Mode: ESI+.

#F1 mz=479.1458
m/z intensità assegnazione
147.0442 4 C9H7O2+
157.0648 3
175.0726 3
177.0600 3
207.0604 3
251.0675 100 C14H12NaO3+
252.0714 27
269.0765 17 C14H14NaO4+
285.0635 9
288.0507 6
301.0688 3
303.0721 10
318.0951 40
319.0975 5
327.8003 3
347.0735 6
371.1015 4
477.1788 4
Annotation: The ion is C28H24NaO6+. This scan alone may not settle the call. RT 181 s.

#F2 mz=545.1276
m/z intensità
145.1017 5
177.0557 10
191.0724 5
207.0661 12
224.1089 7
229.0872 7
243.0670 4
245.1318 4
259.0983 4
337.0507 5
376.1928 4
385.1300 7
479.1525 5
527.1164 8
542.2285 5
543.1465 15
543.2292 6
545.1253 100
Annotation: The ion is C24H26NaO13+. This ion alone may not settle the call. RT 182 s.

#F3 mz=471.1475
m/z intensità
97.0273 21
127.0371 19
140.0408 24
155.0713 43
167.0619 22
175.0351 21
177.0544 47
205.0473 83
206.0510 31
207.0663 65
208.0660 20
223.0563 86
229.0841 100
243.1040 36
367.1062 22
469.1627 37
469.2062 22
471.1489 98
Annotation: Best ion formula, uncertain: C21H27O12+. This scan alone may not settle the call. RT 185 s.

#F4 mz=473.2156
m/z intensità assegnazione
95.0475 12
161.0607 12
177.0526 12
187.0767 9
229.0858 100 C14H13O3+
230.0883 24
243.1007 15 C15H15O3+
281.1540 11
351.1951 10 C23H27O3+ (C3H6O5 lost)
369.2085 13
395.1864 14
411.2201 11
413.1877 18
427.2097 33 C25H31O6+ (CH2O2 lost)
437.1969 9
455.2039 13 C26H31O7+ (H2O lost)
471.1785 17
473.2177 79 C26H33O8+ (precursor)
Annotation: Best ion formula, uncertain: C26H33O8+. RT 181 s.
Candidates for C26H32O8 [M+H]+, with the chance of each: CC1(C)OC2CC(=O)OCC23C1CC(O)C1(C)C3CCC2(C)C(c3ccoc3)OC(=O)C3OC321: 10% | Isoobacunoic acid, CC1(C)OC(CC(=O)O)C2(C)C1CC(=O)C1(C)C2CCC2(C)C(c3ccoc3)OC(=O)C3OC321: 4% | other: 86%

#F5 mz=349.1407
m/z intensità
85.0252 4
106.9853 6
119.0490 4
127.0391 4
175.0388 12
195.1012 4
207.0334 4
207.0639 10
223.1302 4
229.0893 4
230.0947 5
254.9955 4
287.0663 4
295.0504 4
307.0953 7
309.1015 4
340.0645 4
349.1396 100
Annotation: Best ion formula, uncertain: C20H22NaO4+. RT 181 s.

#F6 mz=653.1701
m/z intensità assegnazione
103.0374 6
127.0369 13
137.0585 40 C8H9O2+
145.0503 6
167.0697 6 C9H11O3+
175.0376 11 C10H7O3+
177.0537 8 C10H9O3+
201.0516 7
205.0495 8 C11H9O4+
207.0645 42 C11H11O4+
208.0695 7
332.0507 13 C16H12O8+•
347.0753 100 C17H15O8+
348.0770 19
369.1183 9
385.1272 42 C21H21O7+
471.1503 28
472.1523 10
Annotation: Best ion formula, uncertain: C29H33O17+. This ion alone may not settle the call. RT 183 s.

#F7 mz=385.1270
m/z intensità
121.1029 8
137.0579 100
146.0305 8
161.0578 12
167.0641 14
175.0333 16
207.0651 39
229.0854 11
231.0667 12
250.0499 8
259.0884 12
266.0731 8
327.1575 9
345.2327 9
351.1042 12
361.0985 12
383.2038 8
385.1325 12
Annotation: The ion is C21H21O7+. This scan alone may not settle the call. Some main peaks are unassigned, so the spectrum may be mixed. RT 185 s.

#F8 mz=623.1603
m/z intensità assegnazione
85.0278 5 C4H5O2+
97.0252 2
103.0374 4
109.0277 3
119.0481 4
127.0376 13 C6H7O3+
145.0488 6 C6H9O4+
147.0423 5
175.0385 13 C10H7O3+
207.0653 41 C11H11O4+
208.0668 3
271.0789 2
302.0430 5
317.0651 100 C16H13O7+
318.0679 17
319.0728 2
351.1008 3
369.1231 4
Annotation: [M+H]+ of C28H30O16; a weak lead is COc1cc(-c2oc3cc(O)cc(O)c3c(=O)c2OC2OC(COC(=O)CC(C)(O)CC(=O)O)C(O)C(O)C2O)ccc1O or something close to it. RT 179 s.
Candidates for C28H30O16 [M+H]+, with the chance of each: COc1cc(-c2oc3cc(O)cc(O)c3c(=O)c2OC2OC(COC(=O)CC(C)(O)CC(=O)O)C(O)C(O)C2O)ccc1O: 23% | other: 77%

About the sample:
Sample origin: Citrus sinensis
Mass spectrometer: maXis 4G
Preparation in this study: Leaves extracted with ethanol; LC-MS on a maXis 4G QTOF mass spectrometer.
Material: leaf
Method: maXis 4G LC-MS
Extract: ethanol
Dataset: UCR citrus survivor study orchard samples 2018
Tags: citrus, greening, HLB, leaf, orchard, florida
